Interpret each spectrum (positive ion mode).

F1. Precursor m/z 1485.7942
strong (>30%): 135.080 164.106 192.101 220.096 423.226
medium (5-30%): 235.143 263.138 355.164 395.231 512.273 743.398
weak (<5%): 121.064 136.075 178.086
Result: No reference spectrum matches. No formula scored well. Small ions: 164.106 C10H14NO+, 135.080 C9H11O+. Eluted at 6.0 min.

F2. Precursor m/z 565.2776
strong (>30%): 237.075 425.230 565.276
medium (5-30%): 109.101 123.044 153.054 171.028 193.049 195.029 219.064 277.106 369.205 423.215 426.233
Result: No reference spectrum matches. No formula scored well. Small ions: 171.028 C7H7O5+, 153.054 C8H9O3+, 123.044 C7H7O2+, 109.101 C8H13+. Eluted at 6.0 min.

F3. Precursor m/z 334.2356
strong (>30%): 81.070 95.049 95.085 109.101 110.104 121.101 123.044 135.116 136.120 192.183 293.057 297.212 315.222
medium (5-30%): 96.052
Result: Tentative composition C20H32NO3+. This scan alone may not settle the call. Eluted at 6.0 min.

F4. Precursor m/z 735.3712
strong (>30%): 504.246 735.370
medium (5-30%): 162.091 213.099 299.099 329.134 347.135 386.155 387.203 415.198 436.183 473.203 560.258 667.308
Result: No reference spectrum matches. No formula scored well. Losses from the precursor: C5H8 to 667.308. Eluted at 6.0 min.

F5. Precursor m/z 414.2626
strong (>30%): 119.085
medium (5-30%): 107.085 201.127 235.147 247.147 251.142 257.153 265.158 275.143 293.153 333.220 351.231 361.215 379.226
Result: Tentative composition C25H36NO4+. This ion alone may not settle the call. (p = 0.80). Eluted at 6.1 min.
Assigned peaks: 379.226 C25H31O3+ loss of H2O + NH3; 361.215 C25H29O2+ loss of 2 H2O + NH3; 351.231 C24H31O2+ loss of CH5NO2; 333.220 C24H29O+ loss of CH7NO3; 265.158 C19H21O+ loss of C6H15NO3; 257.153 C17H21O2+ loss of C8H15NO2; 251.142 C18H19O+ loss of C7H17NO3; 235.147 C18H19+ loss of C7H17NO4; 201.127 C14H17O+; 119.085 C9H11+; 107.085 C8H11+

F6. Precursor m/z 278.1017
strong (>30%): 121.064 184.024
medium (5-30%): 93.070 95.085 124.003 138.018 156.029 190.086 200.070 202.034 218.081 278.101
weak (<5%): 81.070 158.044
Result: Likely MCA17-1, CC=CC=CC=CC(O)=C1C(=O)NC(CC(=O)O)C1=O (C14H15NO5, [M+H]+). (p = 0.74). Eluted at 6.1 min.
Assigned peaks: 278.101 C14H16NO5+ (precursor); 218.081 C12H12NO3+ loss of C2H4O2; 200.070 C12H10NO2+ loss of C2H6O3; 190.086 C11H12NO2+ loss of C3H4O3; 184.024 C7H6NO5+ loss of C7H10; 158.044 C6H8NO4+ loss of C8H8O; 156.029 C6H6NO4+ loss of C8H10O; 138.018 C6H4NO3+ loss of C8H12O2; 121.064 C8H9O+ loss of C6H7NO4; 95.085 C7H11+ loss of C7H5NO5; 93.070 C7H9+ loss of C7H7NO5
Possible structures for C14H15NO5 [M+H]+ (probability): MCA17-1, CC=CC=CC=CC(O)=C1C(=O)NC(CC(=O)O)C1=O, p=0.74; not listed, p=0.26

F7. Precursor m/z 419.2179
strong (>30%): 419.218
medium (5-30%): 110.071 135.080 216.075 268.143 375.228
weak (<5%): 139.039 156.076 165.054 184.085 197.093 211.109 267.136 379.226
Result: Tentative composition C25H32NaO4+. This ion alone may not settle the call. (p = 0.83). Eluted at 6.1 min.
Assigned peaks: 419.218 C25H32NaO4+ (precursor); 379.226 C25H31O3+ loss of HNaO; 375.228 C24H32NaO2+ loss of CO2; 268.143 C16H21NaO2+•; 267.136 C18H19O2+ loss of C7H13NaO2; 216.075 C11H13NaO3+•; 211.109 C13H16NaO+; 197.093 C12H14NaO+; 184.085 C11H13NaO+•; 165.054 C9H9O3+; 139.039 C7H7O3+; 135.080 C9H11O+

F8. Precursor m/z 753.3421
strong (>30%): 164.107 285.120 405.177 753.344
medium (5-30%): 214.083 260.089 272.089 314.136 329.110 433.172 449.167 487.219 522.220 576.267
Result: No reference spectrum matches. No formula scored well. Small ions: 164.107 C10H14NO+. Eluted at 6.1 min.

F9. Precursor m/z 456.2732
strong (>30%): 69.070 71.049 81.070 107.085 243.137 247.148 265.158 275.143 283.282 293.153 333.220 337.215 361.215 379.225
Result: Tentative composition C27H38NO5+. (p = 0.65). Eluted at 6.1 min.
Assigned peaks: 379.225 C25H31O3+ loss of C2H7NO2; 361.215 C25H29O2+ loss of C2H9NO3; 337.215 C23H29O2+ loss of C4H9NO3; 333.220 C24H29O+ loss of C3H9NO4; 293.153 C20H21O2+ loss of C7H17NO3; 265.158 C19H21O+ loss of C8H17NO4; 247.148 C19H19+; 243.137 C16H19O2+; 107.085 C8H11+; 81.070 C6H9+; 71.049 C4H7O+; 69.070 C5H9+

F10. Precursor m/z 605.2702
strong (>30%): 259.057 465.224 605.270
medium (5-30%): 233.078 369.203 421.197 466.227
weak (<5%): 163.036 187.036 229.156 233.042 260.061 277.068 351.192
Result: Ion C33H42NaO9+, likely [M+Na]+ of C33H42O9; structure open. (p = 0.85). Eluted at 6.1 min.
Assigned peaks: 605.270 C33H42NaO9+ (precursor); 465.224 C26H34NaO6+ loss of C7H8O3; 421.197 C24H30NaO5+ loss of C9H12O4; 369.203 C21H30NaO4+; 351.192 C21H28NaO3+; 277.068 C12H14NaO6+; 259.057 C12H12NaO5+; 233.078 C11H14NaO4+; 233.042 C10H10NaO5+; 229.156 C14H22NaO+; 187.036 C9H8NaO3+; 163.036 C7H8NaO3+

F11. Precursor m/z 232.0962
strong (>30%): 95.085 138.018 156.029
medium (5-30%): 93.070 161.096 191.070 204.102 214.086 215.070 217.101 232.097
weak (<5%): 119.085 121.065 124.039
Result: Tentative composition C13H14NO3+. (p = 0.63). Eluted at 6.2 min.
Assigned peaks: 232.097 C13H14NO3+ (precursor); 215.070 C13H11O3+ loss of NH3; 214.086 C13H12NO2+ loss of H2O; 204.102 C12H14NO2+ loss of CO; 191.070 C11H11O3+ loss of C2H3N; 161.096 C11H13O+ loss of C2HNO2; 138.018 C6H4NO3+ loss of C7H10; 124.039 C6H6NO2+ loss of C7H8O; 121.065 C8H9O+ loss of C5H5NO2; 119.085 C9H11+ loss of C4H3NO3; 95.085 C7H11+ loss of C6H3NO3; 93.070 C7H9+ loss of C6H5NO3
Possible structures for C13H13NO3 [M+H]+ (probability): C=C1NC(=O)C(C(=O)C=CC=CC=CC)=C1O (in silico), p=0.13; not listed, p=0.87

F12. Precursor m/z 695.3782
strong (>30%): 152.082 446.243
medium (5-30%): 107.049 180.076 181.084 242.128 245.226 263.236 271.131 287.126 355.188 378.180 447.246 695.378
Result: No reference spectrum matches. No formula scored well. Small ions: 152.082 C7H10N3O+, 107.049 C7H7O+. Eluted at 6.2 min.

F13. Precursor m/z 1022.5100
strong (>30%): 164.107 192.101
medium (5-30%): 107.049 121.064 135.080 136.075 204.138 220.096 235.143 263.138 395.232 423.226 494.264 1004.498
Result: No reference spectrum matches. No formula scored well. Small ions: 164.107 C10H14NO+, 136.075 C8H10NO+, 135.080 C9H11O+, 121.064 C8H9O+, 107.049 C7H7O+. Eluted at 6.2 min.

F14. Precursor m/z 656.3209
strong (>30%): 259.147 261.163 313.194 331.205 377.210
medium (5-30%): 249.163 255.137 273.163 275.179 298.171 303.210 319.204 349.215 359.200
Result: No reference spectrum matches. Ranked ion formulas (unconfirmed): C39H46NO8+ (92% of fragment height); C40H50NO3S2+ (100% of fragment height). The first would be C39H45NO8 as [M+H]+. Under C39H46NO8+: main product ions: 377.210 C25H29O3+, 359.200 C25H27O2+, 349.215 C24H29O2+, 331.205 C24H27O+, 319.204 C23H27O+, 313.194 C24H25+, 303.210 C23H27+, 275.179 C21H23+, 273.163 C21H21+, 261.163 C20H21+, 259.147 C20H19+, 255.137 C17H19O2+, 249.163 C19H21+. Eluted at 6.2 min.

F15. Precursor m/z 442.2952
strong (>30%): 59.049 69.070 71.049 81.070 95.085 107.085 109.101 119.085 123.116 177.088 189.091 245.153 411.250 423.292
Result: Tentative composition C27H40NO4+. This scan alone may not settle the call. (p = 0.69). Eluted at 6.3 min.
Assigned peaks: 245.153 C16H21O2+ loss of C11H19NO2; 189.091 C12H13O2+; 123.116 C9H15+; 119.085 C9H11+; 109.101 C8H13+; 107.085 C8H11+; 95.085 C7H11+; 81.070 C6H9+; 71.049 C4H7O+; 69.070 C5H9+; 59.049 C3H7O+

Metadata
Species: Alternaria
Acquired on: Q Exactive
Method: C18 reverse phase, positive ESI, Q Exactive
Material: fungal culture extract
Time: 3 weeks
Extract: ethyl acetate
Title: Chemical and Genetic Fungal Diversity
